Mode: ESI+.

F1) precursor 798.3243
- intense: 325.1126 [C12H21O10+] 163.0591 [C6H11O5+] 132.1018 [C6H14NO2+] 145.0490 [C6H9O4+]
- moderate: 798.3235 [C30H56NO23+ precursor] 127.0383 [C6H7O3+] 289.0914 [C12H17O8+] 326.1147 343.1247 [C15H21NO8+•] 85.0274 [C4H5O2+]
Assignment: Tentative composition C30H56NO23+. RT 0.5 min.

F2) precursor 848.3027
- intense: 325.1139 [C15H19NO7+•] 182.0812 [C9H12NO3+] 163.0589 [C6H11O5+] 145.0482 [C6H9O4+]
- moderate: 848.2999 [C33H54NO24+ precursor] 136.0748 [C8H10NO+] 165.0548 [C9H9O3+] 326.1170 127.0377 [C6H7O3+] 289.0922 [C12H17O8+]
Assignment: Ion C33H54NO24+, likely [M+H]+ of C33H53NO24; structure open. RT 0.5 min.

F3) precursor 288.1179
- intense: 116.0694 [C5H10NO2+] 173.0937 [C10H11N3+•]
- moderate: 270.1046 171.0769 132.0991 86.0608 224.1040 159.1104 127.0489 [C5H7N2O2+] 159.0772
Assignment: Tentative composition C11H18N3O6+. RT 0.7 min.
Candidates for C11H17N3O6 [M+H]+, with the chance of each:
Asp-Gly-Pro, NC(CC(=O)O)C(=O)NCC(=O)N1CCCC1C(=O)O, p=0.39
Gly-Asp-Pro, NCC(=O)NC(CC(=O)O)C(=O)N1CCCC1C(=O)O, p=0.06
not listed, p=0.55

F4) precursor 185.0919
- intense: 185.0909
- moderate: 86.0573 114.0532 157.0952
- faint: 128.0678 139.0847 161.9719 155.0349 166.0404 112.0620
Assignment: Tentative composition C8H13N2O3+. RT 0.7 min.

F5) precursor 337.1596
- intense: 301.1383 [C13H21N2O6+] 253.1204
- moderate: 207.1114 [C11H15N2O2+] 254.1180 283.1271 [C13H19N2O5+] 337.1556 [C13H25N2O8+ precursor] 302.1427 320.1493 265.1163 [C13H17N2O4+] 208.1169
Assignment: Tentative composition C13H25N2O8+. This scan alone may not settle the call. RT 0.8 min.
Candidates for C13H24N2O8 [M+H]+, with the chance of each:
N(alpha)-formyl-N(epsilon)-fructosyllysine, O=CNC(CCCCNCC(=O)C(O)C(O)C(O)CO)C(=O)O, p=0.13
not listed, p=0.87

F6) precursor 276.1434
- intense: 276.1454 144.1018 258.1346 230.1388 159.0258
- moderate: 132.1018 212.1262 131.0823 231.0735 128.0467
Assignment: Neutral losses: CH2O2 + H2O to 212.1262, C5H8O4 to 144.1018. Low-mass fragments fit 144.1018 C7H14NO2+, 132.1018 C6H14NO2+. RT 0.8 min.

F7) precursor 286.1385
- intense: 286.1386 [C12H20N3O5+ precursor] 173.0924 171.0751 [C7H11N2O3+] 116.0701 [C5H10NO2+]
- moderate: 152.0575 [C7H8N2O2+•] 143.0810 [C6H11N2O2+] 86.0597 [C4H8NO+]
- faint: 153.0440 174.1019 [C10H12N3+] 127.0851 [C6H11N2O+]
Assignment: Ion C12H20N3O5+, likely [M+H]+ of C12H19N3O5; structure open. RT 0.8 min.
Candidates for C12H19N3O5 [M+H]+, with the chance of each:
O=C(NCC(=O)N1CCCC1C(=O)O)C1CC(O)CN1 (in silico), p=0.11
NCC(=O)N1CC(O)CC1C(=O)N1CCCC1C(=O)O, p=0.04
not listed, p=0.85

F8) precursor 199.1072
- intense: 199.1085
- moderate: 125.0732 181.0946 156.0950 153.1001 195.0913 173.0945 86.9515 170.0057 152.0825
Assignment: Neutral losses: CH2O2 to 153.1001. RT 0.8 min.

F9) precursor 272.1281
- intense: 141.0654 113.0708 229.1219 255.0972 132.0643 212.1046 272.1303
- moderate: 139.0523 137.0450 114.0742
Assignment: Tentative composition C16H18NO3+. Much of the strong signal is not assigned to this ion. RT 0.9 min.

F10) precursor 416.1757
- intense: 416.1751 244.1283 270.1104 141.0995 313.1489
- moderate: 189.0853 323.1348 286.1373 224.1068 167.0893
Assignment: No annotation. RT 0.9 min.

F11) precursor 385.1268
- intense: 136.0617 [C5H6N5+] 134.0278 385.1250 [C14H21N6O5S+ precursor]
- moderate: 88.0205 [C3H6NS+] 135.0357 250.0695 383.1916 383.1621 99.9479 233.1270
Assignment: [M+H]+ of C14H20N6O5S; best candidate, uncertain: S-adenosylhomocysteine, Nc1ncnc2c1ncn2C1OC(CSCCC(N)C(=O)O)C(O)C1O. Class: 5'-deoxyribonucleosides. RT 1.0 min.
Candidates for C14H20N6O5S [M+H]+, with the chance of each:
S-adenosylhomocysteine, Nc1ncnc2c1ncn2C1OC(CSCCC(N)C(=O)O)C(O)C1O, p=0.56
CNC(CSCC1OC(n2cnc3c(N)ncnc32)C(O)C1O)C(=O)O (in silico), p=0.03
not listed, p=0.41

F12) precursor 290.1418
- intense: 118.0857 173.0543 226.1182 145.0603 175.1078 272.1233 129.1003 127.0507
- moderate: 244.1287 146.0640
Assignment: Low-mass fragments fit 118.0857 C5H12NO2+. RT 1.0 min.

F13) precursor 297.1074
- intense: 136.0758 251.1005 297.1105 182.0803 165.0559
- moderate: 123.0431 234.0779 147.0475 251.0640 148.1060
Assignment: Neutral losses: CH2O2 to 251.1005. Formula candidates: C13H17N2O6+, score 0.94. If right, neutral C13H16N2O6, [M+H]+. If C13H17N2O6+: fragments: 251.1005 C12H15N2O4+, 251.0640 C11H11N2O5+, 182.0803 C9H12NO3+, 136.0758 C8H10NO+, 123.0431 C7H7O2+. RT 1.1 min.

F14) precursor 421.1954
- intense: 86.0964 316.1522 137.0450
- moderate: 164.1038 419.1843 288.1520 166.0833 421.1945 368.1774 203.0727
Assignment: Low-mass fragments fit 86.0964 C5H12N+. Commonly read as 86.0964 (leucine or isoleucine immonium), though other structures fit. RT 1.2 min.

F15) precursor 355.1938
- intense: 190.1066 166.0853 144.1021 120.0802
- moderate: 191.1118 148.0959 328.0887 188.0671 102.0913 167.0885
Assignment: Low-mass fragments fit 148.0959 C6H14NO3+, 144.1021 C7H14NO2+, 120.0802 C8H10N+, 102.0913 C5H12NO+. Commonly read as 120.0802 (phenylalanine immonium), though other structures fit. RT 1.3 min.

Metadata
Sample origin: Homo sapiens
Instrument: maXis
Study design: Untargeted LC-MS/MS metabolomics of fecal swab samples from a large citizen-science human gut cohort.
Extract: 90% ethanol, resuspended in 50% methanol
Clinical group: unhealthy (not otherwise specified)
Material: feces
Dataset: AmericanGut3K dataset
Tags: Fecal
Repository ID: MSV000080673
